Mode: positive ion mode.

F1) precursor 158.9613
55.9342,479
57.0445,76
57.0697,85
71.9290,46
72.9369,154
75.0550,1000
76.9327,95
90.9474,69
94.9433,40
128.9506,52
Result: Reads as inorganic or metal-containing ion. Elutes at 4.3 min.

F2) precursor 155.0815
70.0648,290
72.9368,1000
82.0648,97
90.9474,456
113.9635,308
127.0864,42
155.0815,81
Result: Ion formula probably C7H11N2O2+. Much of the strong signal is not assigned to this ion. Elutes at 4.4 min.

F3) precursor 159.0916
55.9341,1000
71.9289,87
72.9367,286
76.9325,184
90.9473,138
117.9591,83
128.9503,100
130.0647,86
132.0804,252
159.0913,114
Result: Ion formula probably C10H11N2+. This scan alone may not settle the call. Much of the strong signal is not assigned to this ion. Elutes at 4.5 min.

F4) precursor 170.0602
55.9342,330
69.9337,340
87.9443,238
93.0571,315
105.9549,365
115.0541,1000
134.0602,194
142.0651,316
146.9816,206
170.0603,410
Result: The ion is C11H8NO+. May be an in-source fragment. Elutes at 4.5 min.

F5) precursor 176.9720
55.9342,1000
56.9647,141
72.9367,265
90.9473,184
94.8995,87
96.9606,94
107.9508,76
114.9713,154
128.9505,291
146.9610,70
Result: Reads as inorganic or metal-containing ion. Elutes at 4.6 min.

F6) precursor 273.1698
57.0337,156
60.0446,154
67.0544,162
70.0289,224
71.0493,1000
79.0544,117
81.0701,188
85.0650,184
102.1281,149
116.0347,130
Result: Likely formula C14H24O5 ([M+H]+, ion C14H25O5+). This scan alone may not settle the call. Elutes at 4.6 min.
Fragment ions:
85.0650 C5H9O+ loss of C9H16O4
81.0701 C6H9+ loss of C8H16O5
79.0544 C6H7+ loss of C8H18O5
71.0493 C4H7O+
67.0544 C5H7+
57.0337 C3H5O+
Chance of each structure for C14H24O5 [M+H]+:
0.45 CC(=O)C=CCCC(C)OC1OC(C)C(O)CC1O
0.03 CC12CC(O)C(C3OCCCC3O)OC1CCCO2
0.52 not listed

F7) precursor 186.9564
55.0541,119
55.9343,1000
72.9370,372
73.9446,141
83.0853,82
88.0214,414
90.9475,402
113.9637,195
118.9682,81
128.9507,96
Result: Reads as inorganic or metal-containing ion. Elutes at 4.8 min.

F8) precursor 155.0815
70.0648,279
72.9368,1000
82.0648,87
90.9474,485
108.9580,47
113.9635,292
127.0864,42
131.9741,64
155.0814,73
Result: Ion formula probably C7H11N2O2+. Much of the strong signal is not assigned to this ion. Elutes at 4.8 min.

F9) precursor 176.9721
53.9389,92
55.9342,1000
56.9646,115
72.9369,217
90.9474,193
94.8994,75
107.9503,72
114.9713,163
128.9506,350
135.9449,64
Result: Reads as inorganic or metal-containing ion. Elutes at 4.9 min.

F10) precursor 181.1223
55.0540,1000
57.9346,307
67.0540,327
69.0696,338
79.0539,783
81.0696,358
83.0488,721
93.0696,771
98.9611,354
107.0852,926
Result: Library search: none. No formula scored well. By mass alone: 107.0852 C8H11+, 93.0696 C7H9+, 83.0488 C5H7O+, 81.0696 C6H9+, 79.0539 C6H7+, 69.0696 C5H9+, 67.0540 C5H7+, 55.0540 C4H7+. Elutes at 5.0 min.

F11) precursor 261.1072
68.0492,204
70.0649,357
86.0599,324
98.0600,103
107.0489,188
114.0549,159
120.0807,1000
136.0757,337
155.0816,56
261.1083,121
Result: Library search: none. Ranked ion formulas (unconfirmed): C10H17N2O6+, score 0.52. The first would be C10H16N2O6 as [M+H]+. Under C10H17N2O6+: main product ions: 155.0816 C7H11N2O2+, 136.0757 C8H10NO+, 120.0807 C8H10N+, 114.0549 C5H8NO2+, 107.0489 C7H7O+, 98.0600 C5H8NO+, 86.0599 C4H8NO+, 70.0649 C4H8N+, 68.0492 C4H6N+. Elutes at 5.0 min.

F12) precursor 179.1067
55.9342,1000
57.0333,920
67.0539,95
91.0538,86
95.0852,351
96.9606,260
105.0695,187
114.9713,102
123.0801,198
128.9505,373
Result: The ion is C11H15O2+. Much of the strong signal is not assigned to this ion. Elutes at 5.0 min.

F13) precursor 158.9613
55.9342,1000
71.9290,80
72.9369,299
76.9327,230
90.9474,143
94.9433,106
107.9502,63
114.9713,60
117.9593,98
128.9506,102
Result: Reads as inorganic or metal-containing ion. Elutes at 5.2 min.

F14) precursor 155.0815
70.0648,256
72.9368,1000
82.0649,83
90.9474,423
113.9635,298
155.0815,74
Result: Ion formula probably C7H11N2O2+. Much of the strong signal is not assigned to this ion. Elutes at 5.5 min.

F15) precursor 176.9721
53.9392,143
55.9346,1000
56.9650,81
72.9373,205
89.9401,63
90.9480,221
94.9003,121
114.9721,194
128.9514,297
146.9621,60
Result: Reads as inorganic or metal-containing ion. Elutes at 5.5 min.

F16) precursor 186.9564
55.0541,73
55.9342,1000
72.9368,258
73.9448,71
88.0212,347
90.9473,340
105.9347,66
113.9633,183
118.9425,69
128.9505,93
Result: Reads as inorganic or metal-containing ion. Elutes at 5.5 min.

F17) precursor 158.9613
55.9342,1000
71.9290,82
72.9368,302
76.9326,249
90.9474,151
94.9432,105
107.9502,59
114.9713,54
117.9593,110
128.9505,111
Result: Reads as inorganic or metal-containing ion. Elutes at 5.6 min.

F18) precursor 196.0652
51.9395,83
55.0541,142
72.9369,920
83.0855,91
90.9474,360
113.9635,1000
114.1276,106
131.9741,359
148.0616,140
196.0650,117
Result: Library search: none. No formula scored well. Mass differences fit CH4S to 148.0616. By mass alone: 148.0616 C6H6N5+, 55.0541 C4H7+. Elutes at 5.6 min.

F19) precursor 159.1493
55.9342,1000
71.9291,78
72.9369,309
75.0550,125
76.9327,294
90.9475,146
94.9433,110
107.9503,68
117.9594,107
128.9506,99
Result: Likely formula C8H18N2O ([M+H]+, ion C8H19N2O+). Much of the strong signal is not assigned to this ion. Elutes at 5.7 min.

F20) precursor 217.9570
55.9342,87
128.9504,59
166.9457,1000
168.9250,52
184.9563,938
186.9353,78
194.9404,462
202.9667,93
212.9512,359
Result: Reads as inorganic or metal-containing ion. Elutes at 5.8 min.

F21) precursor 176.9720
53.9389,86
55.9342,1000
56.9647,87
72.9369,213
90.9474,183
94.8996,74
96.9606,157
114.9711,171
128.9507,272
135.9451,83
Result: Reads as inorganic or metal-containing ion. Elutes at 5.9 min.

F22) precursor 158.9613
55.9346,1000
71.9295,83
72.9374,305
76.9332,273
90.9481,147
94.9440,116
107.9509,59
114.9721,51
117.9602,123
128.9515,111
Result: Reads as inorganic or metal-containing ion. Elutes at 6.0 min.

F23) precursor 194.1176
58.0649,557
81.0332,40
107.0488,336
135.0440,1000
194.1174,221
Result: [M]+ of C11H16NO2; best candidate, uncertain: (4-carboxyphenyl)methyl-trimethylazanium, C[N+](C)(C)Cc1ccc(C(=O)O)cc1. Elutes at 6.0 min.
Fragment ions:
194.1174 precursor
135.0440 C8H7O2+ loss of C3H9N
107.0488 C7H7O+ loss of C4H9NO
81.0332 C5H5O+ loss of C6H11NO
58.0649 C3H8N+ loss of C8H8O2
Chance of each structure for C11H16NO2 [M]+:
0.58 (4-carboxyphenyl)methyl-trimethylazanium, C[N+](C)(C)Cc1ccc(C(=O)O)cc1
0.06 (3-carboxyphenyl)methyl-trimethylazanium, C[N+](C)(C)Cc1cccc(C(=O)O)c1
0.36 not listed

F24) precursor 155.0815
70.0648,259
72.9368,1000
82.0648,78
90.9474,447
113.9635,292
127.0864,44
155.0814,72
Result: Ion formula probably C7H11N2O2+. Much of the strong signal is not assigned to this ion. Elutes at 6.0 min.

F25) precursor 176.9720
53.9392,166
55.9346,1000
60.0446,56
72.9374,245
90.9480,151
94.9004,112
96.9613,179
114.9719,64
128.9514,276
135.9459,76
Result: Reads as inorganic or metal-containing ion. Elutes at 6.6 min.

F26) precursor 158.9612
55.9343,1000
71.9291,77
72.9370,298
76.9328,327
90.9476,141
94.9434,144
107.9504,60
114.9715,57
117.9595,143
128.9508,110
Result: Reads as inorganic or metal-containing ion. Elutes at 6.7 min.

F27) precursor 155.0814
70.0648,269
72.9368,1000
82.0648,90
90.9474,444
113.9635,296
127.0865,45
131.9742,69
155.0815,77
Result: Ion formula probably C7H11N2O2+. Much of the strong signal is not assigned to this ion. Elutes at 6.7 min.

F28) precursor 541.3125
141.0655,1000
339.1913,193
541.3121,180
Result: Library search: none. Ranked ion formulas (unconfirmed): C27H45N2O9+, score 0.80. Under C27H45N2O9+: peaks explained: 339.1913 C17H27N2O5+, 141.0655 C6H9N2O2+. Elutes at 6.8 min.

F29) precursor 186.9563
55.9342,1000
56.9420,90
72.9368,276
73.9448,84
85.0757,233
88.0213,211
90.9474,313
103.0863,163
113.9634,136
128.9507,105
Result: Reads as inorganic or metal-containing ion. Elutes at 6.9 min.

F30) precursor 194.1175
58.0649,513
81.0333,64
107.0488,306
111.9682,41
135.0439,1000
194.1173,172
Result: [M]+ of C11H16NO2; best candidate, uncertain: (4-carboxyphenyl)methyl-trimethylazanium, C[N+](C)(C)Cc1ccc(C(=O)O)cc1. Elutes at 7.1 min.
Fragment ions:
194.1173 precursor
135.0439 C8H7O2+ loss of C3H9N
107.0488 C7H7O+ loss of C4H9NO
81.0333 C5H5O+ loss of C6H11NO
58.0649 C3H8N+ loss of C8H8O2
Chance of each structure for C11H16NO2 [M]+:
0.57 (4-carboxyphenyl)methyl-trimethylazanium, C[N+](C)(C)Cc1ccc(C(=O)O)cc1
0.06 (3-carboxyphenyl)methyl-trimethylazanium, C[N+](C)(C)Cc1cccc(C(=O)O)c1
0.37 not listed

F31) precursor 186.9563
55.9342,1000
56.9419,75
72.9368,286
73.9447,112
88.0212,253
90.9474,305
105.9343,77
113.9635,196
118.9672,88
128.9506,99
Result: Reads as inorganic or metal-containing ion. Elutes at 7.5 min.

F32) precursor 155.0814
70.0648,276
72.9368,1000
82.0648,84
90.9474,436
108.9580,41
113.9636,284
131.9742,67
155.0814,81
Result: Ion formula probably C7H11N2O2+. Much of the strong signal is not assigned to this ion. Elutes at 7.5 min.

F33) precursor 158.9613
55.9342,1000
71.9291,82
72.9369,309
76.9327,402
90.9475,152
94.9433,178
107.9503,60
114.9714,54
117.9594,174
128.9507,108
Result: Reads as inorganic or metal-containing ion. Elutes at 7.5 min.

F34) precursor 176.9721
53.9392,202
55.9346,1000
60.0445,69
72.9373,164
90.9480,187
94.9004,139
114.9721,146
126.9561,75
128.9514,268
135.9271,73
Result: Reads as inorganic or metal-containing ion. Elutes at 7.6 min.

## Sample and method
Source: Amycolatopsis japonicum
MS platform: Orbitrap ID-X
Preparation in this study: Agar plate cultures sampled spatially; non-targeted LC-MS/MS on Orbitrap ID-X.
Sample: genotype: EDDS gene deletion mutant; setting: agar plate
Title: Spatial Metabolomics of Amycolatopsis japonicum and different soil strain interactions
Tags: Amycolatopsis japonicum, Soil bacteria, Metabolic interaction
